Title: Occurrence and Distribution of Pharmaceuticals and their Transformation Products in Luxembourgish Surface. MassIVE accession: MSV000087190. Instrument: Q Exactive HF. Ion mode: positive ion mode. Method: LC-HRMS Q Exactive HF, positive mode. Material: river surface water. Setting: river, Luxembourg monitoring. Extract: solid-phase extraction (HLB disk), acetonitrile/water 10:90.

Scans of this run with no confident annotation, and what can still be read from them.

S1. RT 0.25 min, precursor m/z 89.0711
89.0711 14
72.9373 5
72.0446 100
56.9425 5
Best ion formula, uncertain: C3H9N2O+. Possibly formed in the source. (p = 0.82).
Fragment ions: m/z 89.0711 C3H9N2O+ (precursor) | m/z 72.0446 C3H6NO+ (NH3 lost)

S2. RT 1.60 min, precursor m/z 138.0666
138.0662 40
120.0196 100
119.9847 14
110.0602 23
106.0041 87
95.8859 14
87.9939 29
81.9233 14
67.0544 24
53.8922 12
Low-mass fragments fit 110.0602 C6H8NO+, 67.0544 C5H7+.

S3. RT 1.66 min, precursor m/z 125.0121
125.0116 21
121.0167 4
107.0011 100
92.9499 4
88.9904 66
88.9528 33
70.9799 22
Neutral losses: H2O to 107.0011, 2 H2O to 88.9904, 3 H2O to 70.9799.

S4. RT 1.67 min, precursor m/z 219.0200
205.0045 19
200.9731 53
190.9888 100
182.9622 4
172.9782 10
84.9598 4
Neutral losses: C2H4 to 190.9888, C2H6O to 172.9782.

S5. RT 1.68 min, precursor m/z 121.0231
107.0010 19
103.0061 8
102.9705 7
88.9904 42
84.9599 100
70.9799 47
Likely inorganic or metal-containing ion. (p = 0.80)

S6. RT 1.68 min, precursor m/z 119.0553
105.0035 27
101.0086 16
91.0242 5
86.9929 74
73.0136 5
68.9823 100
Likely magnesium adduct ion: MgC3H11O3+. (p = 0.51)

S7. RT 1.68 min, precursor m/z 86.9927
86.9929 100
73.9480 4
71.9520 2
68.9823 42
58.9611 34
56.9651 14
Likely inorganic or metal-containing ion. (p = 0.80)

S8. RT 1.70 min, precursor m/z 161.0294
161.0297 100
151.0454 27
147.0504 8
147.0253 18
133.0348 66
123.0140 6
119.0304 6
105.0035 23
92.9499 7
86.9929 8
Neutral losses: CO to 133.0348.

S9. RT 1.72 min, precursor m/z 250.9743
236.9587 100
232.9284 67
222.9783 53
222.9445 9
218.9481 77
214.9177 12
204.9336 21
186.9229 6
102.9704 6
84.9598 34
Likely inorganic or metal-containing ion. (p = 0.80)

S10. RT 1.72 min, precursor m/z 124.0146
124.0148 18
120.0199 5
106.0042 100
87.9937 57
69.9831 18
Neutral losses: H2O to 106.0042, 2 H2O to 87.9937, 3 H2O to 69.9831.

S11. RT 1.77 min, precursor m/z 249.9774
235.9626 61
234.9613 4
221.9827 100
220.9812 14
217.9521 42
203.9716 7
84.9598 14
Likely inorganic or metal-containing ion. (p = 0.80)

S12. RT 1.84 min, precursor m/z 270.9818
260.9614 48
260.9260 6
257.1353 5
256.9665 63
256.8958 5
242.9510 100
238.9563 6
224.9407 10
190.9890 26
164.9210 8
Likely inorganic or metal-containing ion. (p = 0.65)

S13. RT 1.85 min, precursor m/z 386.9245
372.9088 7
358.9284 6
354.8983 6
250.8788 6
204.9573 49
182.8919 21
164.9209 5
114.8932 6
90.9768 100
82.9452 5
Likely inorganic or metal-containing ion. (p = 0.80)

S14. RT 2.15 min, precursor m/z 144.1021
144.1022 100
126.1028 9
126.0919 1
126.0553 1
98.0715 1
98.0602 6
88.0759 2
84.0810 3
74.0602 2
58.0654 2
The ion is C7H14NO2+. (p = 0.95).
Fragment ions: m/z 144.1022 C7H14NO2+ (precursor) | m/z 126.0919 C7H12NO+ (H2O lost) | m/z 98.0602 C5H8NO+ (C2H6O lost) | m/z 88.0759 C4H10NO+ (C3H4O lost) | m/z 84.0810 C5H10N+ (C2H4O2 lost) | m/z 74.0602 C3H8NO+ (C4H6O lost) | m/z 58.0654 C3H8N+ (C4H6O2 lost)

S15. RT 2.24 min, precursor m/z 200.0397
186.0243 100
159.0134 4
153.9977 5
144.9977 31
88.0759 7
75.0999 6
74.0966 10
Not annotated.

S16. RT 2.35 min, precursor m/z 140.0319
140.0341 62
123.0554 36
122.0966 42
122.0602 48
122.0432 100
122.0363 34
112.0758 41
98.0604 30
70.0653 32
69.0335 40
Best ion formula, uncertain: C4H7NNaO3+. Another ion of the same compound would help confirm this.

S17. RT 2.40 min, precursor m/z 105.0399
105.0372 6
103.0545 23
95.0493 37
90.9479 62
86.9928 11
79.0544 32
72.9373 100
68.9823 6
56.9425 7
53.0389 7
No annotation.

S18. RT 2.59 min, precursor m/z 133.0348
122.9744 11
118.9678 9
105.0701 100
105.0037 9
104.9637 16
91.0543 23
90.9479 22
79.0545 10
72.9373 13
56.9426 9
Not annotated.

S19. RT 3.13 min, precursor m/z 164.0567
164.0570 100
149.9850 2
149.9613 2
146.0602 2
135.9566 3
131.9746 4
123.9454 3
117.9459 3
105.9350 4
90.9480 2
Unassigned.

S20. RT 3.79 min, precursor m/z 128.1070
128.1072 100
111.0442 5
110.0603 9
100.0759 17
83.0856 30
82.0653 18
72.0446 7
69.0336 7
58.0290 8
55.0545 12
Likely formula C7H13NO ([M+H]+, ion C7H14NO+). (p = 0.82).
Fragment ions: m/z 128.1072 C7H14NO+ (precursor) | m/z 100.0759 C5H10NO+ (C2H4 lost) | m/z 83.0856 C6H11+ (CH3NO lost) | m/z 82.0653 C5H8N+ (C2H6O lost) | m/z 72.0446 C3H6NO+ (C4H8 lost) | m/z 69.0336 C4H5O+ (C3H9N lost) | m/z 58.0290 C2H4NO+ (C5H10 lost) | m/z 55.0545 C4H7+ (C3H7NO lost)

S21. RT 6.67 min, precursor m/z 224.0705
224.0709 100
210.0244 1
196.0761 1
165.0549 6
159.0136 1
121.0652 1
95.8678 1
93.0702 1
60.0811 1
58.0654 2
Neutral losses: CO to 196.0761. Low-mass fragments fit 121.0652 C8H9O+, 60.0811 C3H10N+, 58.0654 C3H8N+.

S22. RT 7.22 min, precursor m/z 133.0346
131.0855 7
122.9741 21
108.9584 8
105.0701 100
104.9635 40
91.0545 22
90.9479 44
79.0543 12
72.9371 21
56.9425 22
No confident match or formula.

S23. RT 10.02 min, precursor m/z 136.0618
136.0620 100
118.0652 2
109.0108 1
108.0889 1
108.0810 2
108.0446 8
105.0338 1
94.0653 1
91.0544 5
Best ion formula, uncertain: C5H6N5+.

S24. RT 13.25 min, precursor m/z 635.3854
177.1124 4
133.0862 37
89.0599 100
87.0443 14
[M+H]+ of C28H58O15, probably HO-PEG14-OH, OCCOCCOCCOCCOCCOCCOCCOCCOCCOCCOCCOCCOCCOCCO. Class: Organooxygen compounds. (p = 0.83).
Structure candidates for C28H58O15 [M+H]+, most likely first: HO-PEG14-OH, OCCOCCOCCOCCOCCOCCOCCOCCOCCOCCOCCOCCOCCOCCO, p=0.83 | not listed, p=0.17
Fragment ions: m/z 177.1124 C8H17O4+ (*CCOCCOCCOCCO) | m/z 133.0862 C6H13O3+ (*CCOCCOCCO) | m/z 89.0599 C4H9O2+ (*CCOCCO) | m/z 87.0443 C4H7O2+

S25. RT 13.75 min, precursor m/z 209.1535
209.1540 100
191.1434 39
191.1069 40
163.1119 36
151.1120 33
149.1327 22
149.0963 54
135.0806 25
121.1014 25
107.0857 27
Likely formula C13H20O2 ([M+H]+, ion C13H21O2+). (p = 0.73).
Structure candidates for C13H20O2 [M+H]+, most likely first: CC(=O)C=CC12OC1(C)CCCC2(C)C, p=0.08 | CC1=CC(=O)CC(C)(C)C1=CCC(C)O, p=0.04 | not listed, p=0.88
Fragment ions: m/z 209.1540 C13H21O2+ (precursor) | m/z 191.1434 C13H19O+ (H2O lost) | m/z 163.1119 C11H15O+ (C2H6O lost) | m/z 151.1120 C10H15O+ (C3H6O lost) | m/z 149.1327 C11H17+ (C2H4O2 lost) | m/z 149.0963 C10H13O+ (C3H8O lost) | m/z 135.0806 C9H11O+ (C4H10O lost) | m/z 121.1014 C9H13+ (C4H8O2 lost) | m/z 107.0857 C8H11+

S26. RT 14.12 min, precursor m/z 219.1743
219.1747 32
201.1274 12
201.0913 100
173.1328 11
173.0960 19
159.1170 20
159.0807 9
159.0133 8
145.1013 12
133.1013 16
The ion is C15H23O+.

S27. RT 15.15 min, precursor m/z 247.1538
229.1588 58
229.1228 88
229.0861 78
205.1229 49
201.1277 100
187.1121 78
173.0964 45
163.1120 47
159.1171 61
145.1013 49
Best ion formula, uncertain: C12H23O5+. The call may need more than this one scan.

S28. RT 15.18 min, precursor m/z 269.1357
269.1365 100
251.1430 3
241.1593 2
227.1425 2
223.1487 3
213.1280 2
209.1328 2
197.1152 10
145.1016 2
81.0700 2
Best ion formula, uncertain: C12H22NaO5+. The call may need more than this one scan.

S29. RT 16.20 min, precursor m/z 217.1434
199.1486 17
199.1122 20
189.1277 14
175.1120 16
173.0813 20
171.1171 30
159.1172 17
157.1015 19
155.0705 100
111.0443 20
Likely formula C11H20O4 ([M+H]+, ion C11H21O4+).

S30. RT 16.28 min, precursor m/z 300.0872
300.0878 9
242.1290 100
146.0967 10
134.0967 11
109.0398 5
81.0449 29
Low-mass fragments fit 146.0967 C10H12N+, 81.0449 C4H5N2+.

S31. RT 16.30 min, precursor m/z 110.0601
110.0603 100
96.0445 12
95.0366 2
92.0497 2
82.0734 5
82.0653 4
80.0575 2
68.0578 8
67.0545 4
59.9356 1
Likely formula C6H7NO ([M+H]+, ion C6H8NO+). (p = 0.85).
Structure candidates, most likely first: 1-Methyl-2-pyridone, Cn1ccccc1=O as [M+H]+, p=0.27 | 1-methylpyridin-1-ium-3-ol, C[n+]1cccc(O)c1 as [M]+, p=0.04 | not listed, p=0.69
Fragment ions: m/z 110.0603 C6H8NO+ (precursor) | m/z 96.0445 C5H6NO+ (CH2 lost) | m/z 95.0366 C5H5NO+• | m/z 92.0497 C6H6N+ (H2O lost) | m/z 82.0653 C5H8N+ (CO lost) | m/z 67.0545 C5H7+ (HNCO lost)

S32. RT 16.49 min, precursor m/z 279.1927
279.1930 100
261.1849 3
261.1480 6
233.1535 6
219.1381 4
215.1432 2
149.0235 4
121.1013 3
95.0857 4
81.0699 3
Low-mass fragments fit 95.0857 C7H11+, 81.0699 C6H9+.

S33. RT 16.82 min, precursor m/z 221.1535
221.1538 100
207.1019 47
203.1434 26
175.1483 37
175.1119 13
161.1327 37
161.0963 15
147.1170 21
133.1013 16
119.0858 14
The ion is C14H21O2+. (p = 1.00).
Fragment ions: m/z 221.1538 C14H21O2+ (precursor) | m/z 203.1434 C14H19O+ (H2O lost) | m/z 175.1483 C13H19+ (CH2O2 lost) | m/z 175.1119 C12H15O+ (C2H6O lost) | m/z 161.1327 C12H17+ (C2H4O2 lost) | m/z 161.0963 C11H13O+ (C3H8O lost) | m/z 147.1170 C11H15+ (C3H6O2 lost) | m/z 133.1013 C10H13+ (C4H8O2 lost) | m/z 119.0858 C9H11+

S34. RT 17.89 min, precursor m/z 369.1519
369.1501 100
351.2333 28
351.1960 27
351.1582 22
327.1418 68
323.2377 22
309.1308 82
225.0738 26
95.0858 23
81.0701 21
Best ion formula, uncertain: C16H26NaO8+. (p = 0.83).
Fragment ions: m/z 369.1501 C16H26NaO8+ (precursor) | m/z 327.1418 C14H24NaO7+ (C2H2O lost) | m/z 309.1308 C14H22NaO6+ (C2H4O2 lost) | m/z 225.0738 C9H14NaO5+ | m/z 95.0858 C7H11+ | m/z 81.0701 C6H9+
